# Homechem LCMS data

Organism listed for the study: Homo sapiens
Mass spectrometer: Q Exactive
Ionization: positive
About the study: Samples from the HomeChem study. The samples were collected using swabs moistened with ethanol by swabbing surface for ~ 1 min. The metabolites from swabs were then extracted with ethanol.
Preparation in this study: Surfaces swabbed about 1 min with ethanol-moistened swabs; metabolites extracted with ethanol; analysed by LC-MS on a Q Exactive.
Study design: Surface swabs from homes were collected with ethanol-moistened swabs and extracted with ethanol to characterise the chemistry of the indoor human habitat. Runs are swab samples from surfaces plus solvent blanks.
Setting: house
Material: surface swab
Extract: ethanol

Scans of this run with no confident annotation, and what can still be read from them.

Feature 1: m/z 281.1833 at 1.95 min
281.184 <100.0> [C13H26N2NaO3+ (precursor)];
156.138 <84.2> [C9H18NO+];
223.178 <80.8> [C11H24N2NaO+ (C2H2O2 lost)];
126.052 <55.5> [C4H9NNaO2+];
178.120 <51.5> [C9H17NNaO+];
99.080 <5.6> [C6H11O+];
223.094 <3.6>;
251.125 <3.1>;
206.054 <2.3>;
263.127 <2.3>
-> Ion C13H26N2NaO3+, likely [M+Na]+ of C13H26N2O3; structure open. Class: Carboxylic acids and derivatives.
Ranked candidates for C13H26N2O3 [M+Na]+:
2-[3-(hexanoylamino)propyl-dimethylazaniumyl]acetate, CCCCCC(=O)NCCC[N+](C)(C)CC(=O)[O-] (0.45)
none of these (0.55)

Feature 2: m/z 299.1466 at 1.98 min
299.147 <100.0> [C13H24NaO6+ (precursor)];
281.136 <21.2> [C13H22NaO5+ (H2O lost)];
251.125 <4.7> [C12H20NaO4+ (CH4O2 lost)];
241.104 <4.0> [C10H18NaO5+ (C3H6O lost)];
225.109 <2.6> [C10H18NaO4+ (C3H6O2 lost)];
99.044 <2.3> [C5H7O2+];
263.129 <1.6>;
165.089 <1.6> [C8H14NaO2+];
223.096 <1.5>;
281.102 <1.3>
-> Ion C13H24NaO6+, likely [M+Na]+ of C13H24O6; structure open.

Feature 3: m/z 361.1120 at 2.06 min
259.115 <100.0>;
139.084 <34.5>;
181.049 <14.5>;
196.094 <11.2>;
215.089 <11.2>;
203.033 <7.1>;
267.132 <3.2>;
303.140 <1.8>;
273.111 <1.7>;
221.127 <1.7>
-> Ion formula probably C15H21O10+. A better scan would help confirm this. Some main peaks are unassigned, so the spectrum may be mixed.
